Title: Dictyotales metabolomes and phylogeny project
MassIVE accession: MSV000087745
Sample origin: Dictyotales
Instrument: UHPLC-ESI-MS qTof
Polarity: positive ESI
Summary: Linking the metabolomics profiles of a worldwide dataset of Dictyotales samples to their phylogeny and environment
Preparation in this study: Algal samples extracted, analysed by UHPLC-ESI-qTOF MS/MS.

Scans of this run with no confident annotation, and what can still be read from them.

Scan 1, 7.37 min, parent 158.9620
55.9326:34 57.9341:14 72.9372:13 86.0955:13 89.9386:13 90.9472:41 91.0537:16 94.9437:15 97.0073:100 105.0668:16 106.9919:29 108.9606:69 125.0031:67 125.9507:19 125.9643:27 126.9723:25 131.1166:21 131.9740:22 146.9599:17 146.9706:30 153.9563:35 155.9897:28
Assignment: Likely inorganic or metal-containing ion. (p = 0.80)

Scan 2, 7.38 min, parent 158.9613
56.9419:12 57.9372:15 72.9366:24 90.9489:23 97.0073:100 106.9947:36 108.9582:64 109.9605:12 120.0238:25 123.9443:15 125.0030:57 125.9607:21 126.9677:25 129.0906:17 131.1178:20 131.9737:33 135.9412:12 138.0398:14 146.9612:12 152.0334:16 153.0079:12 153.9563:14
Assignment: Likely inorganic or metal-containing ion. This scan alone may not settle the call. (p = 0.78)

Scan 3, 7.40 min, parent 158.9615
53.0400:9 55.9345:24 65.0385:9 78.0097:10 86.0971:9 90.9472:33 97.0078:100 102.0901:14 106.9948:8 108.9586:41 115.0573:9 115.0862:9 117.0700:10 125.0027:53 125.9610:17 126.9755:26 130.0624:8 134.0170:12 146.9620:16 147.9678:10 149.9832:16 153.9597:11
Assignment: Likely inorganic or metal-containing ion. This scan alone may not settle the call. (p = 0.78)

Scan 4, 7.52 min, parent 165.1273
55.0553:7 79.0545:5[C6H7+ loss of C5H10O] 80.9447:5 81.0686:8 84.9592:17 91.0543:14[C7H7+ loss of C4H10O] 95.0486:100[C6H7O+ loss of C5H10] 95.0735:8 97.0645:5[C6H9O+ loss of C5H8] 107.0495:8[C7H7O+ loss of C4H10] 107.0855:6[C8H11+ loss of C3H6O] 108.9594:8 109.0631:12 116.9655:11 118.9559:5 118.9645:9 120.0800:7 120.9803:11 138.9951:20 139.9841:10 140.9795:6 165.1270:15[precursor]
Assignment: Likely formula C11H16O ([M+H]+, ion C11H17O+). (p = 0.90).
Possible structures for C11H16O [M+H]+ (probability): 4-tert-Amylphenol, CCC(C)(C)c1ccc(O)cc1, p=0.21; 6-(3-methylbutyl)cyclohexa-2,4-dien-1-one, CC(C)CCC1C=CC=CC1=O, p=0.07; not listed, p=0.72

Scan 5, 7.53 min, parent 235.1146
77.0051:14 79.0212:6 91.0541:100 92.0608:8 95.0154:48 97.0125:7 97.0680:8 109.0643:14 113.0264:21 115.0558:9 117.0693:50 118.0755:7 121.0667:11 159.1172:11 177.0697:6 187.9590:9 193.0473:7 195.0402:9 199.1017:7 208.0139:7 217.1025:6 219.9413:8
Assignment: By mass alone: 159.1172 C12H15+, 117.0693 C9H9+, 91.0541 C7H7+.

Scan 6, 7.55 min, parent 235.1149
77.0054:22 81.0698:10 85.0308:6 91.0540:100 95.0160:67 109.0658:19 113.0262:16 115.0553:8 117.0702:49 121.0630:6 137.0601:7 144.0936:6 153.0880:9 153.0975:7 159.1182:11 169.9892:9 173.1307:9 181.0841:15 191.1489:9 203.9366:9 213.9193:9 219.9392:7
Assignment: Mass differences fit 3 H2O to 181.0841. By mass alone: 117.0702 C9H9+, 91.0540 C7H7+, 81.0698 C6H9+.

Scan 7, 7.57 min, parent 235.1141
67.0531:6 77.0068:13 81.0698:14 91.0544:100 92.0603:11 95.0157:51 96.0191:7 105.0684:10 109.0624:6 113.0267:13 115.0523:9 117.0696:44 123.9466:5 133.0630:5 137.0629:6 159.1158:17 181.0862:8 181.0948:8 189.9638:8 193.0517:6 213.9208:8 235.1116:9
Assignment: By mass alone: 117.0696 C9H9+, 91.0544 C7H7+, 81.0698 C6H9+.

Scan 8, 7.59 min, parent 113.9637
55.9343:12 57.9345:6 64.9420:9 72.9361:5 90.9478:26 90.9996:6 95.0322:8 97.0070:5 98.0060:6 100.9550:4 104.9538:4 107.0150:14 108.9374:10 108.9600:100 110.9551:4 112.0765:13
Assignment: Likely inorganic or metal-containing ion. (p = 0.80)
